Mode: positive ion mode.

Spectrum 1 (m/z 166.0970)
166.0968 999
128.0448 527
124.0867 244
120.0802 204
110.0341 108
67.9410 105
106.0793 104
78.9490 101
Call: The ion is C8H12N3O+. A better scan would help confirm this. tR 220 s. Energy setting: 35.

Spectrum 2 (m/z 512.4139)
89.0592 999 C4H9O2+
133.0853 650 C6H13O3+
327.2014 372
220.9422 270
278.9304 245
107.9566 233
72.9937 232
Call: C26H58NO8+; most likely C26H54O8 as [M+NH4]+. No structure assigned. Class: Organooxygen compounds. A better scan would help confirm this. The spectrum may be mixed. tR 223 s. Energy setting: 35.
Candidates for C26H54O8 [M+NH4]+, with the chance of each: Dodecylheptaglycol, CCCCCCCCCCCCOCCOCCOCCOCCOCCOCCOCCO: 0.35; other: 0.65

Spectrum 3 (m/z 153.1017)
153.1015 999 precursor
95.0598 980 C5H7N2+
109.0755 134 C6H9N2+
96.0674 99
80.9514 90
Call: C8H13N2O+; most likely C8H12N2O as [M+H]+. No structure assigned. tR 217 s. Energy setting: 35.

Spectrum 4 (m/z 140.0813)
140.0811 999 precursor
58.0648 539 C3H8N+
70.0647 441 C4H8N+
116.9712 361
112.8795 295
75.9476 257
Call: C6H10N3O+; most likely C6H9N3O as [M+H]+. No structure assigned. The spectrum may be mixed. tR 216 s. Energy setting: 35.
Candidates for C6H9N3O [M+H]+, with the chance of each: 2-amino-4-propylidene-1H-imidazol-5-one, CCC=C1N=C(N)NC1=O: 0.07; 2,7,8,8a-tetrahydro-1H-imidazo[1,5-a]pyrazin-3-one, O=C1NCC2CNC=CN12: 0.04; 6-amino-4-methyl-1H-1,4-diazepin-5-one, CN1C=CNC=C(N)C1=O: 0.04; other: 0.85

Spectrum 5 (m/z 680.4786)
495.2645 999 C30H40O4P+
663.4514 681 C42H64O4P+
439.2019 595 C26H32O4P+
607.3884 544 C38H56O4P+
551.3252 453 C34H48O4P+
383.1404 314
89.0592 223
327.0774 182
133.0849 149
381.0974 131
434.2361 124
87.0436 122
372.8730 115
615.3074 112
571.1476 112
Call: C42H67NO4P+; most likely C42H63O4P as [M+NH4]+. No structure assigned. Class: Organic phosphoric acids and derivatives. tR 213 s. Energy setting: 35.
Candidates for C42H63O4P [M+NH4]+, with the chance of each: Tris(2,4-di-tert-butylphenyl)phosphate, CC(C)(C)c1ccc(OP(=O)(Oc2ccc(C(C)(C)C)cc2C(C)(C)C)Oc2ccc(C(C)(C)C)cc2C(C)(C)C)c(C(C)(C)C)c1: 0.30; other: 0.70

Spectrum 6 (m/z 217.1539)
156.1375 999 C9H18NO+
217.1534 610 precursor
83.0487 547 C5H7O+
173.0799 505
85.0391 491 C3H5N2O+
208.7621 391
93.0693 366 C7H9+
53.9325 352
Call: The ion is C10H21N2O3+. A better scan would help confirm this. tR 222 s. Energy setting: 35.

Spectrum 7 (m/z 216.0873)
81.0330 999 C5H5O+
123.9572 93
66.0609 89
152.9364 88
107.9773 77
Call: [M+H]+ of C10H9N5O; a weak lead is kinetin, c1coc(CNc2[nH]cnc3ncnc2-3)c1 or something close to it. tR 216 s. Energy setting: 35.
Candidates for C10H9N5O [M+H]+, with the chance of each: kinetin, c1coc(CNc2[nH]cnc3ncnc2-3)c1: 0.43; other: 0.57

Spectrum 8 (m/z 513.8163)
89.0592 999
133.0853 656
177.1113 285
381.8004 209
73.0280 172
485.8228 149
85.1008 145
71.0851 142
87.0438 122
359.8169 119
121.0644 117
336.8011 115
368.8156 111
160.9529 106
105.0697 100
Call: Likely inorganic or metal-containing ion. A better scan would help confirm this. The spectrum may be mixed. tR 219 s. Energy setting: 35.

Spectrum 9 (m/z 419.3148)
149.0226 999 C8H5O3+
71.0852 652 C5H11+
85.1006 509 C6H13+
244.7534 320
198.2480 320
379.3856 287
248.2070 272
195.7906 259
145.8779 251
Call: Tentatively Maxacalcitol, C=C1C(=CC=C2CCCC3(C)C2CCC3C(C)OCCC(C)(C)O)CC(O)CC1O (C26H42O4, [M+H]+). Class: Benzene and substituted derivatives. tR 223 s. Energy setting: 35.
Candidates for C26H42O4 [M+H]+, with the chance of each: Maxacalcitol, C=C1C(=CC=C2CCCC3(C)C2CCC3C(C)OCCC(C)(C)O)CC(O)CC1O: 0.61; Octyl decyl phthalate, CCCCCCCCCCOC(=O)c1ccccc1C(=O)OCCCCCCCC: 0.03; other: 0.36

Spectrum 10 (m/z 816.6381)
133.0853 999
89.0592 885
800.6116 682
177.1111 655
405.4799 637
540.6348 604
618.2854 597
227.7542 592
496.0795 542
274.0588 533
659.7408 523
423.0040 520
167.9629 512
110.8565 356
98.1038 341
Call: Ion formula probably C42H90NO13+. tR 213 s. Energy setting: 35.

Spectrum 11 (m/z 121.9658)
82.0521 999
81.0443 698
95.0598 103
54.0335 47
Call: Unassigned. The spectrum may be mixed. tR 221 s. Energy setting: 35.

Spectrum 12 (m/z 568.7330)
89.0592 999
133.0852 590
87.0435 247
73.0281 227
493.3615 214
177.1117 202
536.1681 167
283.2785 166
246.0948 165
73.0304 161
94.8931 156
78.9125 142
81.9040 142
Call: No confident match or formula. The spectrum may be mixed. tR 220 s. Energy setting: 35.

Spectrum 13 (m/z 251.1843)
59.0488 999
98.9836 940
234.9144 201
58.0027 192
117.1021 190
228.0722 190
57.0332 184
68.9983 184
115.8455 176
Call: Ion formula probably C12H27O5+. A better scan would help confirm this. Some main peaks are unassigned, so the spectrum may be mixed. tR 212 s. Energy setting: 35.

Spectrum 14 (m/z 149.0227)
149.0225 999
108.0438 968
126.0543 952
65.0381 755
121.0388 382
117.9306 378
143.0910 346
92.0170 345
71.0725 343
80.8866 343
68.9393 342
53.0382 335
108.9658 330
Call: The ion is C8H5O3+. A better scan would help confirm this. The spectrum may be mixed. tR 213 s. Energy setting: 35.

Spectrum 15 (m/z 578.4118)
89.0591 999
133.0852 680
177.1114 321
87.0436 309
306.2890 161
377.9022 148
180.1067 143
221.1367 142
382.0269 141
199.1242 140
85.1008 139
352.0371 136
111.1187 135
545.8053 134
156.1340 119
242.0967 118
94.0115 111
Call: Not annotated. The spectrum may be mixed. tR 214 s. Energy setting: 35.

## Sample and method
Species: Homo sapiens
Instrument: Obitrap ID-X Tribrid
Study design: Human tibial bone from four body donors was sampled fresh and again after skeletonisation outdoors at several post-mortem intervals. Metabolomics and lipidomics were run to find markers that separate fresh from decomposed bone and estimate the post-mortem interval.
Method: HILIC, positive ESI, metabolomics
Material: tibial bone
Decomposition stage: Skeletonised
Time: 219 days post-mortem
Clinical group: deceased body donor
Study: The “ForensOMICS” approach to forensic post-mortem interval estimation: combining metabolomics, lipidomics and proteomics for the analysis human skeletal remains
